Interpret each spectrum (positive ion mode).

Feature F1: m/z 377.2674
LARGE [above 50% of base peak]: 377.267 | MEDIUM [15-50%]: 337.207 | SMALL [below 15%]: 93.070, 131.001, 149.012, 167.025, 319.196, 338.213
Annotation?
Ion formula C21H38NaO4+; adduct and structure open. This ion alone may not settle the call. Eluted at 8.1 min.

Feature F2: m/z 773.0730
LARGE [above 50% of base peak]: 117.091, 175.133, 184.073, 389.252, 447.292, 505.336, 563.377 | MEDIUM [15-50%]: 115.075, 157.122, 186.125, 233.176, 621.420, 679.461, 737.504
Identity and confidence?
Unassigned. Eluted at 10.1 min.

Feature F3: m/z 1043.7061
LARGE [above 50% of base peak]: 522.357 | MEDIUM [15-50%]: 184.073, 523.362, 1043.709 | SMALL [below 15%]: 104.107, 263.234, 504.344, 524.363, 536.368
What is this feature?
Ion formula C52H105N2O14P2+; adduct and structure open. Much of the strong signal is not assigned to this ion. Eluted at 7.2 min.

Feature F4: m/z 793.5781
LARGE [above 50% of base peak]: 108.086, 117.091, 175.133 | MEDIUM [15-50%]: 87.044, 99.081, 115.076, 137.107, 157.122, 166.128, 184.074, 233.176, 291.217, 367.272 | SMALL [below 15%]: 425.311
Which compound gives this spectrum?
Low-mass fragments fit 115.076 C6H11O2+, 99.081 C6H11O+, 87.044 C4H7O2+. Eluted at 10.2 min.

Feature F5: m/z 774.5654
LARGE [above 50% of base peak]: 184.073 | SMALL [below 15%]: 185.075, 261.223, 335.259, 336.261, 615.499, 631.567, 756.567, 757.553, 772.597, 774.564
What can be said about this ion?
Ion C42H81NO9P+, likely [M+H]+ of C42H80NO9P; structure open. Class: Glycerophospholipids. This scan alone may not settle the call. Eluted at 9.6 min.
Fragment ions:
184.073 C5H15NO4P+
261.223 C18H29O+
335.259 C21H35O3+
774.564 C42H81NO9P+ precursor

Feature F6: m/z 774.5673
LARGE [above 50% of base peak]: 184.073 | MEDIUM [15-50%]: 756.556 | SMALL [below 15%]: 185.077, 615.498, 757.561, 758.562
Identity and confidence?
Tentatively the lipid PC 34:2;O (C42H80NO9P, [M+H]+). Eluted at 9.8 min.
Fragment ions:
184.073 C5H15NO4P+
756.556 C42H79NO8P+ loss of H2O
757.561 C42H80NO8P+•

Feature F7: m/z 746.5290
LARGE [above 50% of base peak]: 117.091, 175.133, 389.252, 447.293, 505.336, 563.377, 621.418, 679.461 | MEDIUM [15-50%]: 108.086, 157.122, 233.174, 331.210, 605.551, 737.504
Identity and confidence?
Unassigned. Eluted at 9.9 min.

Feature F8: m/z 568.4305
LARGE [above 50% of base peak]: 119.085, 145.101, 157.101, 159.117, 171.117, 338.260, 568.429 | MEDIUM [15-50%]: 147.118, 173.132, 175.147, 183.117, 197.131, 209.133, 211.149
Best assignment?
Low-mass fragments fit 173.132 C13H17+, 171.117 C13H15+, 159.117 C12H15+, 147.118 C11H15+, 145.101 C11H13+, 119.085 C9H11+. Eluted at 9.6 min.

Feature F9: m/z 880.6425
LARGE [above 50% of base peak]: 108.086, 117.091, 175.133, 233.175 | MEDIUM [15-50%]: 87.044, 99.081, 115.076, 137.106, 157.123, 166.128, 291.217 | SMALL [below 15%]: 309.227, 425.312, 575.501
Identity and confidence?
Low-mass fragments fit 115.076 C6H11O2+, 87.044 C4H7O2+. Eluted at 10.8 min.

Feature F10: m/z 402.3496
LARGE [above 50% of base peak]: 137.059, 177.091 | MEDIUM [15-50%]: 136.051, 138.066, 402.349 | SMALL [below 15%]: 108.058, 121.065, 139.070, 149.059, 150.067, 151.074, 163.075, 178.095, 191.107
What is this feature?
Candidate ion formulas, none certain: C25H44N3O+ 0.21. Eluted at 10.6 min.

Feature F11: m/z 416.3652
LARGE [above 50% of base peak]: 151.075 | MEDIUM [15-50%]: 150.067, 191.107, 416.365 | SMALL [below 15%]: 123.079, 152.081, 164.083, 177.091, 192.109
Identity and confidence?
Candidate ion formulas, none certain: C26H46N3O+ 0.62. If right, neutral C26H45N3O, [M+H]+. Eluted at 10.9 min.

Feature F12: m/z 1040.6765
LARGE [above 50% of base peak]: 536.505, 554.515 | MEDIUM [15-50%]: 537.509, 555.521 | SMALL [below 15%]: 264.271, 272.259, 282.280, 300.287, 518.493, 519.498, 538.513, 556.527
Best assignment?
Ion formula probably C52H98NO19+. Much of the strong signal is not assigned to this ion. Eluted at 9.6 min.

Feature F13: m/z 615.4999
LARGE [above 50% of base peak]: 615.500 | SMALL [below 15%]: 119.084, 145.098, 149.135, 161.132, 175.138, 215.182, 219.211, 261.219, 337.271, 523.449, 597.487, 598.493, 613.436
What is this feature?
Ion C39H67O5+, likely [M+H]+ of C39H66O5; structure open. Eluted at 9.1 min.
Fragment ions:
161.132 C12H17+
219.211 C16H27+
261.219 C18H29O+
337.271 C21H37O3+
523.449 C36H59O2+ loss of C3H8O3
597.487 C39H65O4+ loss of H2O
598.493 C39H66O4+•
615.500 C39H67O5+ precursor

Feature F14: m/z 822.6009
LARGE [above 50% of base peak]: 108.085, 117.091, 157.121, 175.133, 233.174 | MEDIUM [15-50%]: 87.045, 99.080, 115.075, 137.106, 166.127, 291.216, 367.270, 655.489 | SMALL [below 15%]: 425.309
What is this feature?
Ion formula probably C45H86NNaO8P+. Eluted at 10.4 min.
Fragment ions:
87.045 C4H7O2+
99.080 C6H11O+
115.075 C6H11O2+
117.091 C6H13O2+
157.121 C9H17O2+
175.133 C9H19O3+
233.174 C12H25O4+
291.216 C15H31O5+

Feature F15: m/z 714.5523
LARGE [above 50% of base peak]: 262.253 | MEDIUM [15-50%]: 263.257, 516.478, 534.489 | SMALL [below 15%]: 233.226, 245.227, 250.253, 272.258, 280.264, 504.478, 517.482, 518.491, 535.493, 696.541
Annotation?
Tentatively the lipid HexCer 34:2;O3 (C40H75NO9, [M+H]+). Eluted at 9.9 min.
Fragment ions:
233.226 C17H29+
250.253 C17H32N+
262.253 C18H32N+
272.258 C16H34NO2+
280.264 C18H34NO+
504.478 C33H62NO2+
516.478 C34H62NO2+
518.491 C34H64NO2+
534.489 C34H64NO3+
696.541 C40H74NO8+ loss of H2O

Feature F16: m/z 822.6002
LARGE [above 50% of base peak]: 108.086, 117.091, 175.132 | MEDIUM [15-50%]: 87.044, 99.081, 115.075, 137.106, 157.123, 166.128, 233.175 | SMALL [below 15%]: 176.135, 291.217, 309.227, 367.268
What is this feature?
Ion formula probably C45H86NNaO8P+. Eluted at 10.5 min.
Fragment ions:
87.044 C4H7O2+
99.081 C6H11O+
115.075 C6H11O2+
117.091 C6H13O2+
157.123 C9H17O2+
175.132 C9H19O3+
233.175 C12H25O4+
291.217 C15H31O5+

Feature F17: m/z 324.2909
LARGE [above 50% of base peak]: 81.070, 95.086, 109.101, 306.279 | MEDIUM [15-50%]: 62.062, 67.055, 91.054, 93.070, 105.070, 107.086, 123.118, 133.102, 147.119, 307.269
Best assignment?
Ion C20H38NO2+, likely [M+H]+ of C20H37NO2; structure open. Eluted at 7.7 min.
Fragment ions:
67.055 C5H7+
81.070 C6H9+
91.054 C7H7+
93.070 C7H9+
95.086 C7H11+
105.070 C8H9+
107.086 C8H11+
109.101 C8H13+
133.102 C10H13+
306.279 C20H36NO+ loss of H2O

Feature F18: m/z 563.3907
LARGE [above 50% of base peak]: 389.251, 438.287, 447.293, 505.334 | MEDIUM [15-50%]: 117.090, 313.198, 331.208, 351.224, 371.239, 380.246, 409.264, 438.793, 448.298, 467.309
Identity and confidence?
Unknown. Eluted at 10.5 min.

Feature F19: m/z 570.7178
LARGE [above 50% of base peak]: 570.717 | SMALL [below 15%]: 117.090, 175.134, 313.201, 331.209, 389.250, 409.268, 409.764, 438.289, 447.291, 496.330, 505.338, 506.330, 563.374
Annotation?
Unknown. Eluted at 10.5 min.

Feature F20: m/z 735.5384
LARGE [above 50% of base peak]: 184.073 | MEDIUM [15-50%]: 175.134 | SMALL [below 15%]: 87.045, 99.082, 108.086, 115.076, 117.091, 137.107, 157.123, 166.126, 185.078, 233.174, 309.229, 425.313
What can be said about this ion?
Low-mass fragments fit 115.076 C6H11O2+, 87.045 C4H7O2+. Eluted at 9.8 min.

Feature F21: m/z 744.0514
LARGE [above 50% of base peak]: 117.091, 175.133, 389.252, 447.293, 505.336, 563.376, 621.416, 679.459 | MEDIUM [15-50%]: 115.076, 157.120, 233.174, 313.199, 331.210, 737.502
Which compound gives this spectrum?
No annotation. Eluted at 9.9 min.

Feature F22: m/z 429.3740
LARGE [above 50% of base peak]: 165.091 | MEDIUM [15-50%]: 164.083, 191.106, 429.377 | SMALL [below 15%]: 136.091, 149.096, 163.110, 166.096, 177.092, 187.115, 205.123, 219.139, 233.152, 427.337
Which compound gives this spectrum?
Ion C29H49O2+, likely [M+H]+ of C29H48O2; structure open. Class: Prenol lipids. Eluted at 9.9 min.
Fragment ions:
149.096 C10H13O+
164.083 C10H12O2+•
165.091 C10H13O2+
177.092 C11H13O2+
191.106 C12H15O2+
205.123 C13H17O2+
219.139 C14H19O2+
233.152 C15H21O2+
429.377 C29H49O2+ precursor
Chance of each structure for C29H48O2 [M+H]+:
30% C=C(C)CCCC(C)CCCC(C)CCCC1(C)CCc2c(C)c(O)c(C)c(C)c2O1
3% C=C(C)C(CCC(C)CCCC(C)C)CCC1(C)CCc2c(C)c(O)c(C)c(C)c2O1
67% not listed

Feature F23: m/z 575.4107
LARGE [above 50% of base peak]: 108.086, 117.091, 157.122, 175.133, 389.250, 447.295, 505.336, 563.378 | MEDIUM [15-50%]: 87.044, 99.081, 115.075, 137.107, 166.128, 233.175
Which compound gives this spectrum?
Low-mass fragments fit 137.107 C8H13N2+, 87.044 C4H7O2+. Eluted at 10.7 min.

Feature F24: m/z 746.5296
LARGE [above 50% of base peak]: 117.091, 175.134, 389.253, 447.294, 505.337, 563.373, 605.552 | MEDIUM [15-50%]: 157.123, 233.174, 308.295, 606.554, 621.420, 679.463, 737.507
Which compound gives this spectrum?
Low-mass fragments fit 157.123 C9H17O2+. Eluted at 9.8 min.

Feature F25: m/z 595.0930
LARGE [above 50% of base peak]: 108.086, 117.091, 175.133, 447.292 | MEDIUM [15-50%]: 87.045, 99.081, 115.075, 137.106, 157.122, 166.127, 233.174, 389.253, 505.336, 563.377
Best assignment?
Low-mass fragments fit 99.081 C6H11O+, 87.045 C4H7O2+. Eluted at 10.8 min.

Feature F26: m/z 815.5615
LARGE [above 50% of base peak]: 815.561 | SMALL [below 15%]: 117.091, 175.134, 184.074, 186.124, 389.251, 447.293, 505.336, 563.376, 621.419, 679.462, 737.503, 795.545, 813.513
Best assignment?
Not annotated. Eluted at 10.3 min.

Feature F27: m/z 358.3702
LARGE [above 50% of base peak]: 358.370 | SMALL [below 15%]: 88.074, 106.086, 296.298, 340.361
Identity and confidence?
Ion formula C22H48NO2+; adduct and structure open. This scan alone may not settle the call. Eluted at 7.8 min.

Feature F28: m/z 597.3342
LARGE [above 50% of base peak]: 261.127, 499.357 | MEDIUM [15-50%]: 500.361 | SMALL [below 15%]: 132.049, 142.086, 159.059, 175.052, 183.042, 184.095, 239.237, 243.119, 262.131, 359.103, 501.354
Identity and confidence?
Tentatively hexadecanoyl-4'-phosphopantetheine, CCCCCCCCCCCCCCCC(=O)SCCNC(=O)CCNC(=O)C(O)C(C)(C)COP(=O)(O)O or a related isomer (C27H53N2O8PS, [M+H]+). Eluted at 7.9 min.
Fragment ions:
142.086 C7H12NO2+
159.059 C6H11N2OS+
183.042 C5H12O5P+
359.103 C11H24N2O7PS+
499.357 C27H51N2O4S+ loss of H3PO4
Chance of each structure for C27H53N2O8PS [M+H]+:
64% hexadecanoyl-4'-phosphopantetheine, CCCCCCCCCCCCCCCC(=O)SCCNC(=O)CCNC(=O)C(O)C(C)(C)COP(=O)(O)O
36% not listed

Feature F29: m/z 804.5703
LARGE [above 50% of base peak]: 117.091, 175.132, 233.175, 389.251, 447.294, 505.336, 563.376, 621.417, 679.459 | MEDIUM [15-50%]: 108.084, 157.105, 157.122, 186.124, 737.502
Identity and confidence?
Unknown. Eluted at 10.2 min.

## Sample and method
Source given for the study: food metagenome
MS platform: maXis
Preparation in this study: Ethanol extraction of food samples; C18 reversed-phase UHPLC on a Bruker maXis Impact, positive-mode LC-MS/MS.
Food group: Mixed_seeds
Material: small bird diets 75
Method: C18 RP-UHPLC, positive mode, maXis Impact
Extract: ethanol
Study: GFOP - Food - Plate15 grain
